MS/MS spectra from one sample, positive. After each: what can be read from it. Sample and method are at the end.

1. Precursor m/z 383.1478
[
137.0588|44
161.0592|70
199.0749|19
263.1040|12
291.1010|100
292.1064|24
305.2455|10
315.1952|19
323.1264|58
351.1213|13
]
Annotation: Ion formula C22H23O6+; adduct and structure open. Likely class: 2-arylbenzofuran flavonoids. Retention time: 177 s.
Peaks:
- 137.0588 = C8H9O2+
- 161.0592 = C10H9O2+
- 199.0749 = C13H11O2+
- 263.1040 = C18H15O2+
- 323.1264 = C20H19O4+ (loss of C2H4O2)
- 351.1213 = C21H19O5+ (loss of CH4O)

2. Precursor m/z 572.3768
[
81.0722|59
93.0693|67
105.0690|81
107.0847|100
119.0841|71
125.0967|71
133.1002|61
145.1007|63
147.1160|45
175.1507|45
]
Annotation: Ion C30H54NO9+, likely [M+NH4]+ of C30H50O9; structure open. Retention time: 202 s.
Peaks:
- 93.0693 = C7H9+
- 105.0690 = C8H9+
- 107.0847 = C8H11+
- 119.0841 = C9H11+
- 145.1007 = C11H13+

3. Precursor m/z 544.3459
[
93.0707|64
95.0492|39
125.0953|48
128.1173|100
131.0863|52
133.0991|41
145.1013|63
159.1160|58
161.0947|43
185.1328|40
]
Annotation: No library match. No formula scored well. Small ions: 159.1160 C12H15+, 125.0953 C8H13O+, 95.0492 C6H7O+. Retention time: 207 s.

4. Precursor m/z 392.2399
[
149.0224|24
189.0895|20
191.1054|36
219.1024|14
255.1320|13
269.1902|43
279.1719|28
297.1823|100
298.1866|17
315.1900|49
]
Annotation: Ion C22H34NO5+, likely [M+NH4]+ of C22H30O5; structure open. Retention time: 220 s.
Peaks:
- 149.0224 = C8H5O3+
- 189.0895 = C12H13O2+
- 191.1054 = C12H15O2+
- 279.1719 = C20H23O+
- 297.1823 = C20H25O2+ (loss of C2H9NO3)

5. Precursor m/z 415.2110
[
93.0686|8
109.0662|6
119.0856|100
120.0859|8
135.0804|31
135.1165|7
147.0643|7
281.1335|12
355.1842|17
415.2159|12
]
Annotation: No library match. No formula scored well. Small ions: 93.0686 C7H9+. Retention time: 201 s.

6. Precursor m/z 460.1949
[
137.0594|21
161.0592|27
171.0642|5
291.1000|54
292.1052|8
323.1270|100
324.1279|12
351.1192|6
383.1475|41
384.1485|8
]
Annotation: [M+NH4]+ of C24H26O8; best candidate, uncertain: Dimeric coniferyl acetate, COc1cc(C2Oc3c(OC)cc(C=CCOC(C)=O)cc3C2COC(C)=O)ccc1O. Retention time: 156 s.
Candidates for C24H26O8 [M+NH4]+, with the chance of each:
- Dimeric coniferyl acetate, COc1cc(C2Oc3c(OC)cc(C=CCOC(C)=O)cc3C2COC(C)=O)ccc1O, p=0.57
- not listed, p=0.43
Peaks:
- 137.0594 = C8H9O2+
- 161.0592 = C10H9O2+
- 171.0642 = C8H11O4+
- 323.1270 = C20H19O4+
- 351.1192 = C21H19O5+
- 383.1475 = C22H23O6+ (loss of C2H7NO2)

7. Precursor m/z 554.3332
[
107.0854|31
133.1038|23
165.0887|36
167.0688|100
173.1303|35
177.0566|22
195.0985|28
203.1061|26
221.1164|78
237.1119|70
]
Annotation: Ion formula probably C29H48NO9+. Retention time: 155 s.
Peaks:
- 107.0854 = C8H11+
- 167.0688 = C9H11O3+
- 173.1303 = C13H17+
- 177.0566 = C13H7N+•
- 203.1061 = C13H15O2+
- 221.1164 = C13H17O3+
- 237.1119 = C16H15NO+•

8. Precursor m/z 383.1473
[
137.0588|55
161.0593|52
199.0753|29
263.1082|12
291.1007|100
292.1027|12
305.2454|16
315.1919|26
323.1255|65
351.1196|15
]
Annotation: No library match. No formula scored well. Mass differences fit CH4O to 351.1196, C2H4O2 to 323.1255. Retention time: 169 s.

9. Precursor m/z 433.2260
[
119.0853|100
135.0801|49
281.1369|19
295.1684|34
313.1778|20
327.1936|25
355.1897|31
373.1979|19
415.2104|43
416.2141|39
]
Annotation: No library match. No formula scored well. Small ions: 135.0801 C9H11O+, 119.0853 C9H11+. Retention time: 189 s.

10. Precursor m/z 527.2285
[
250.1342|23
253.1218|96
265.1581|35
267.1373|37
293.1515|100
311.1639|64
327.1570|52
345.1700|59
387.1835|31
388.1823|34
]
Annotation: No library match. No formula scored well. Retention time: 203 s.

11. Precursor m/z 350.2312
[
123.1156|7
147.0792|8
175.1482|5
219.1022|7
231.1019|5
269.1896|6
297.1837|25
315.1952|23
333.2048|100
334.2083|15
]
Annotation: Ion C20H32NO4+, likely [M+NH4]+ of C20H28O4; structure open. A better scan would help confirm this. Retention time: 174 s.
Peaks:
- 123.1156 = C9H15+
- 147.0792 = C10H11O+
- 297.1837 = C20H25O2+ (loss of 2 H2O + NH3)
- 333.2048 = C20H29O4+ (loss of NH3)

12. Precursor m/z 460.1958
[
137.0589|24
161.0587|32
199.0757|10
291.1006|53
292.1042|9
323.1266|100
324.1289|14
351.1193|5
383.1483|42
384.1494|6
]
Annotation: [M+NH4]+ of C24H26O8; best candidate, uncertain: Dimeric coniferyl acetate, COc1cc(C2Oc3c(OC)cc(C=CCOC(C)=O)cc3C2COC(C)=O)ccc1O. Retention time: 176 s.
Candidates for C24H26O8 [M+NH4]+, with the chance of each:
- Dimeric coniferyl acetate, COc1cc(C2Oc3c(OC)cc(C=CCOC(C)=O)cc3C2COC(C)=O)ccc1O, p=0.57
- not listed, p=0.43
Peaks:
- 137.0589 = C8H9O2+
- 161.0587 = C10H9O2+
- 323.1266 = C20H19O4+
- 351.1193 = C21H19O5+

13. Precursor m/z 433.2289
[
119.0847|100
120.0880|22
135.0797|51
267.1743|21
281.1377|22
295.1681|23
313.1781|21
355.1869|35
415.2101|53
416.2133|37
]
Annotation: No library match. No formula scored well. Small ions: 135.0797 C9H11O+, 119.0847 C9H11+. Retention time: 204 s.

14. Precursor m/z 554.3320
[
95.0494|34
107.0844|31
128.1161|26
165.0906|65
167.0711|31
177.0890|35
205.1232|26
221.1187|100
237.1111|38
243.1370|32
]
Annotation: Ion formula probably C29H48NO9+. Retention time: 171 s.
Peaks:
- 107.0844 = C8H11+
- 165.0906 = C10H13O2+
- 167.0711 = C12H9N+•
- 177.0890 = C11H13O2+
- 221.1187 = C16H15N+•
- 237.1111 = C13H17O4+
- 243.1370 = C16H19O2+

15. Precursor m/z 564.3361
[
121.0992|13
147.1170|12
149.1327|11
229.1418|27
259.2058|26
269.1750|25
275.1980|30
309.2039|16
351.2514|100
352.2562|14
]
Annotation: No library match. No formula scored well. Retention time: 162 s.

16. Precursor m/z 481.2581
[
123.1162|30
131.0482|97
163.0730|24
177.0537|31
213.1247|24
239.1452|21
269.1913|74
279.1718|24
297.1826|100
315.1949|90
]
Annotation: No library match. No formula scored well. Small ions: 123.1162 C9H15+. Retention time: 188 s.

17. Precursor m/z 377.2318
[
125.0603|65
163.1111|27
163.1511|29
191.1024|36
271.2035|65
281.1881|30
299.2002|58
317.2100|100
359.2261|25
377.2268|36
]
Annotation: Ion C22H33O5+, likely [M+H]+ of C22H32O5; structure open. Retention time: 158 s.

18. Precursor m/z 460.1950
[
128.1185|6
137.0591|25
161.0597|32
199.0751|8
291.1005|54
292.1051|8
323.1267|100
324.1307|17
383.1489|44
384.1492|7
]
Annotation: [M+NH4]+ of C24H26O8; best candidate, uncertain: Dimeric coniferyl acetate, COc1cc(C2Oc3c(OC)cc(C=CCOC(C)=O)cc3C2COC(C)=O)ccc1O. Retention time: 177 s.

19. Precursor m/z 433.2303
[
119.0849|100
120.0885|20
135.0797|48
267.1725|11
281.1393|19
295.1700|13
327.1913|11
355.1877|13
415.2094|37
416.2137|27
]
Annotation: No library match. No formula scored well. Small ions: 135.0797 C9H11O+, 119.0849 C9H11+. Retention time: 219 s.

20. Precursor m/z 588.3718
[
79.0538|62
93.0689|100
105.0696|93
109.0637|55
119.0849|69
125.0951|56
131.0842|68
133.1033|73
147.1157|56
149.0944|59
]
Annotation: Ion C30H54NO10+, likely [M+NH4]+ of C30H50O10; structure open. Retention time: 202 s.
Peaks:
- 79.0538 = C6H7+
- 93.0689 = C7H9+
- 105.0696 = C8H9+
- 109.0637 = C7H9O+
- 119.0849 = C9H11+
- 125.0951 = C8H13O+
- 131.0842 = C10H11+
- 149.0944 = C10H13O+

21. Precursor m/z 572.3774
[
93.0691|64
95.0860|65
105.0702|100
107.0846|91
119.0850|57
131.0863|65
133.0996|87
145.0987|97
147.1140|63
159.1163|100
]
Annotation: Ion C30H54NO9+, likely [M+NH4]+ of C30H50O9; structure open. Retention time: 217 s.

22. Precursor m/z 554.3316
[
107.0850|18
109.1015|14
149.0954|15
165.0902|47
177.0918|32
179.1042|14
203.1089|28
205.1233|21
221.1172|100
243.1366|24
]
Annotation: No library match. No formula scored well. Small ions: 149.0954 C10H13O+, 107.0850 C8H11+. Retention time: 204 s.

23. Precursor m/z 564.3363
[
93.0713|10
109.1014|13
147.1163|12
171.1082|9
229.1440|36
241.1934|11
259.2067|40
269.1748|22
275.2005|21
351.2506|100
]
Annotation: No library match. No formula scored well. Retention time: 168 s.

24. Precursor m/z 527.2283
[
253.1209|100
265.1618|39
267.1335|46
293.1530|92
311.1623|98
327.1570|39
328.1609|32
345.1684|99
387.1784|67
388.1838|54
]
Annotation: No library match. No formula scored well. Retention time: 172 s.

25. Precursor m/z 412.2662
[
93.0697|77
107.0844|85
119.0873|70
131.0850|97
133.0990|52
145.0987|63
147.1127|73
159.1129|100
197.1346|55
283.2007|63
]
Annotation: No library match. No formula scored well. Small ions: 131.0850 C10H11+, 107.0844 C8H11+, 93.0697 C7H9+. Retention time: 176 s.

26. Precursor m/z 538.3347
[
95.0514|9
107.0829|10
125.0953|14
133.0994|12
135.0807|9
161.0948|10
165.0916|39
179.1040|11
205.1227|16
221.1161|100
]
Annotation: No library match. No formula scored well. Small ions: 125.0953 C8H13O+. Retention time: 204 s.

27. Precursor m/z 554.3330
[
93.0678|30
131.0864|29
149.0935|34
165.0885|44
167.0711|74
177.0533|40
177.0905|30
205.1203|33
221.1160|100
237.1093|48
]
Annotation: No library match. No formula scored well. Retention time: 159 s.

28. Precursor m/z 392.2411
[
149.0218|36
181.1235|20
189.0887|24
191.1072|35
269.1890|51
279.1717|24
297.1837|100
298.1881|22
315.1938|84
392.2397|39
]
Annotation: Ion C22H34NO5+, likely [M+NH4]+ of C22H30O5; structure open. Retention time: 222 s.
Peaks:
- 149.0218 = C8H5O3+
- 189.0887 = C12H13O2+
- 269.1890 = C19H25O+
- 279.1717 = C20H23O+
- 297.1837 = C20H25O2+ (loss of C2H9NO3)
- 315.1938 = C20H27O3+ (loss of C2H7NO2)
- 392.2397 = C22H34NO5+ precursor

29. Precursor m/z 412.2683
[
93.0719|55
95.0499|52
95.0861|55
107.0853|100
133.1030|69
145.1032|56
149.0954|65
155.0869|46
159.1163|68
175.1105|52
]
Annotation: Ion formula C22H38NO6+; adduct and structure open. Retention time: 191 s.

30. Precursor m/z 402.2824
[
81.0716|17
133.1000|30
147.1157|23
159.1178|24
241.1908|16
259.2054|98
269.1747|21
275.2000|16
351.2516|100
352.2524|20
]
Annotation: Ion formula C21H40NO6+; adduct and structure open. Retention time: 219 s.

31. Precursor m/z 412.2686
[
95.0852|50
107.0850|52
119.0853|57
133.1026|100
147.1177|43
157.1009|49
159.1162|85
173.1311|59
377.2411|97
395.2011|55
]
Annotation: Ion formula probably C22H38NO6+. Retention time: 205 s.

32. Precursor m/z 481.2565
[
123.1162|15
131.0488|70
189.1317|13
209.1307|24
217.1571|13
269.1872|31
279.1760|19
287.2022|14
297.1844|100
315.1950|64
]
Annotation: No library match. No formula scored well. Small ions: 123.1162 C9H15+. Retention time: 203 s.

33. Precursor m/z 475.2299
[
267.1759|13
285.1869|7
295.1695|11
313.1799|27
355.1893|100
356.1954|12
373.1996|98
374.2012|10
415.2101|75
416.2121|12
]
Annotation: Ion C26H35O8+, likely [M+H]+ of C26H34O8; structure open. Likely class: Prenol lipids. Retention time: 221 s.
Peaks:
- 355.1893 = C22H27O4+
- 373.1996 = C22H29O5+
- 415.2101 = C24H31O6+ (loss of C2H4O2)

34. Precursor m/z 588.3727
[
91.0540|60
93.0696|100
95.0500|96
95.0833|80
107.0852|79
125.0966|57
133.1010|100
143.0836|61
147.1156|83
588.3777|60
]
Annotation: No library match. No formula scored well. Small ions: 143.0836 C11H11+, 107.0852 C8H11+, 93.0696 C7H9+, 91.0540 C7H7+. Retention time: 186 s.

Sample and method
Sample origin: Euphorbia lagascae
Acquired on: maXis
Preparation in this study: Frozen whole plants ground, extracted with ethyl acetate then acetonitrile under sonication, redissolved at 10 mg/ml in methanol/acetonitrile 3:7 with ammonium formate; qTOF maXis II, ESI positive, reverse phase C18.
Extract: ethyl acetate then acetonitrile
Method: LC-MS/MS reverse phase C18, ESI positive, qTOF maXis II
Material: whole plant, pooled specimens
Setting: botanical garden greenhouse
Study: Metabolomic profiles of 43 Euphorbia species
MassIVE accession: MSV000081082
